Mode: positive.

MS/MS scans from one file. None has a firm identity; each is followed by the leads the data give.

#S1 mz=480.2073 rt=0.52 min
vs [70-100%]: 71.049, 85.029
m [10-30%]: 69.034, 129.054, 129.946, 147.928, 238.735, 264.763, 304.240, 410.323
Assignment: [M+NH4]+ of C20H30O12; a weak lead is Forsythoside E, CC1OC(OCC2OC(OCCc3ccc(O)c(O)c3)C(O)C(O)C2O)C(O)C(O)C1O or something close to it. Estimated probability 0.62.
Assigned peaks: 69.034 = C4H5O+; 71.049 = C4H7O+; 85.029 = C4H5O2+; 129.054 = C6H9O3+

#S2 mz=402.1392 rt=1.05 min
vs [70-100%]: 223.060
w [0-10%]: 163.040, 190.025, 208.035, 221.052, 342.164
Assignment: [M+NH4]+ of C17H20O10; probably COc1cc2ccc(=O)oc2c(OC2OC(CO)C(O)C(O)C2O)c1OC or a near isomer. Estimated probability 0.86.
Assigned peaks: 223.060 = C11H11O5+
Candidates for C17H20O10 [M+NH4]+, with the chance of each: Calycanthoside, COc1cc2ccc(=O)oc2c(OC)c1OC1OC(CO)C(O)C(O)C1O 0.30; COc1cc2ccc(=O)oc2c(OC2OC(CO)C(O)C(O)C2O)c1OC 0.11; other 0.59

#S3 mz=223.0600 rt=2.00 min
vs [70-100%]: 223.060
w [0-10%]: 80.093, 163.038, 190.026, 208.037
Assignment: C11H11O5+; most likely C11H10O5 as [M+H]+. No structure assigned. Estimated probability 0.79.
Assigned peaks: 163.038 = C9H7O3+ loss of C2H4O2; 190.026 = C10H6O4+•; 208.037 = C10H8O5+•; 223.060 = C11H11O5+ precursor
Candidates for C11H10O5 [M+H]+, with the chance of each: Isofraxidin, COc1cc2ccc(=O)oc2c(OC)c1O 0.36; Fraxidin, COc1cc2ccc(=O)oc2c(O)c1OC 0.10; Leptodactylone, COc1cc(OC)c2ccc(=O)oc2c1O 0.06; other 0.48

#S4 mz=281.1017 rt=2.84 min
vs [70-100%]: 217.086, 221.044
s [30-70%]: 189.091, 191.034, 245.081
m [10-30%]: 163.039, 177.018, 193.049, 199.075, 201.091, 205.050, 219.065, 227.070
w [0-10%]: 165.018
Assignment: [M+H]+ of C14H16O6; best candidate, uncertain: CC(O)CC(O)Cc1cc2cc(O)cc(O)c2c(=O)o1. Class: Isocoumarins and derivatives. Estimated probability 0.60.
Assigned peaks: 163.039 = C9H7O3+; 165.018 = C8H5O4+; 177.018 = C9H5O4+; 189.091 = C12H13O2+ loss of C2H4O4; 191.034 = C10H7O4+ loss of C4H10O2; 193.049 = C10H9O4+ loss of C4H8O2; 199.075 = C13H11O2+ loss of CH6O4; 201.091 = C13H13O2+ loss of CH4O4; 205.050 = C11H9O4+ loss of C3H8O2; 217.086 = C13H13O3+ loss of CH2O2 + H2O; 219.065 = C12H11O4+ loss of C2H6O2; 221.044 = C11H9O5+ loss of C3H8O; 227.070 = C14H11O3+ loss of 3 H2O; 245.081 = C14H13O4+ loss of 2 H2O
Candidates for C14H16O6 [M+H]+, with the chance of each: CC(O)CC(O)Cc1cc2cc(O)cc(O)c2c(=O)o1 0.60; other 0.40

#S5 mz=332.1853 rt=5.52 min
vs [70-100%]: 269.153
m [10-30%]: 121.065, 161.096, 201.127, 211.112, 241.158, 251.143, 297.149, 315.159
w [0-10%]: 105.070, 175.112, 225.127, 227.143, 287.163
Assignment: [M+NH4]+ of C19H22O4; a weak lead is CC1=CC(=O)CC2C1CCC(C)C21COC(c2ccoc2)C1=O or something close to it. Estimated probability 0.51.
Assigned peaks: 105.070 = C8H9+; 121.065 = C8H9O+; 161.096 = C11H13O+; 175.112 = C12H15O+; 201.127 = C14H17O+; 211.112 = C15H15O+; 225.127 = C16H17O+; 227.143 = C16H19O+; 241.158 = C17H21O+ loss of C2H5NO3; 251.143 = C18H19O+ loss of CH7NO3; 269.153 = C18H21O2+ loss of CH5NO2; 287.163 = C18H23O3+ loss of CH3NO; 297.149 = C19H21O3+ loss of H2O + NH3; 315.159 = C19H23O4+ loss of NH3
Candidates for C19H22O4 [M+NH4]+, with the chance of each: CC1=CC(=O)CC2C1CCC(C)C21COC(c2ccoc2)C1=O 0.15; CC12CCC3C(=O)OC(c4ccoc4)CC3(C)C1CC=CC2=O 0.05; Dehydrocrotonin, CC1=CC(=O)CC2C1CCC(C)C21CC(c2ccoc2)OC1=O 0.04; other 0.76

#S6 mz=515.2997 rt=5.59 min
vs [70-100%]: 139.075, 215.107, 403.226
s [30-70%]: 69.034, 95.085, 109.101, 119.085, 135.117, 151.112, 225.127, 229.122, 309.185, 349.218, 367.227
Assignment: Best ion formula, uncertain: C30H43O7+. Estimated probability 0.59.
Assigned peaks: 69.034 = C4H5O+; 95.085 = C7H11+; 109.101 = C8H13+; 119.085 = C9H11+; 135.117 = C10H15+; 139.075 = C8H11O2+; 151.112 = C10H15O+; 215.107 = C14H15O2+; 225.127 = C16H17O+; 229.122 = C15H17O2+; 309.185 = C21H25O2+; 367.227 = C24H31O3+; 403.226 = C27H31O3+

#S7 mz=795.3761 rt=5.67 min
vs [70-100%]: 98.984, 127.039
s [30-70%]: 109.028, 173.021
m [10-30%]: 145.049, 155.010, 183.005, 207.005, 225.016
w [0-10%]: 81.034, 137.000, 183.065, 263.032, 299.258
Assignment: Best ion formula, uncertain: C33H64O19P+. Estimated probability 0.54.
Assigned peaks: 81.034 = C5H5O+; 98.984 = H4O4P+; 109.028 = C6H5O2+; 127.039 = C6H7O3+; 137.000 = C3H6O4P+; 145.049 = C6H9O4+; 155.010 = C3H8O5P+; 173.021 = C3H10O6P+; 183.005 = C4H8O6P+; 183.065 = C9H11O4+; 207.005 = C6H8O6P+; 225.016 = C6H10O7P+; 263.032 = C9H12O7P+; 299.258 = C18H35O3+

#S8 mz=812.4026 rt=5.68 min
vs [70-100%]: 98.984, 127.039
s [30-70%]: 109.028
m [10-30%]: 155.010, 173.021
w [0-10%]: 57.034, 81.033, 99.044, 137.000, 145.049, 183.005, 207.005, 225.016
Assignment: Best ion formula, uncertain: C33H67NO19P+. Estimated probability 0.51.
Assigned peaks: 57.034 = C3H5O+; 81.033 = C5H5O+; 98.984 = H4O4P+; 109.028 = C6H5O2+; 127.039 = C6H7O3+; 137.000 = C3H6O4P+; 145.049 = C6H9O4+; 155.010 = C3H8O5P+; 173.021 = C3H10O6P+; 183.005 = C4H8O6P+; 207.005 = C6H8O6P+; 225.016 = C6H10O7P+
Candidates for C33H63O19P [M+NH4]+, with the chance of each: CCC(C)CCCCCCCCCCC(=O)OCC(O)COP(=O)(O)OCC(O)COC1OC(COC2OC(CO)C(O)C(O)C2O)C(O)C(O)C1O 0.16; other 0.84
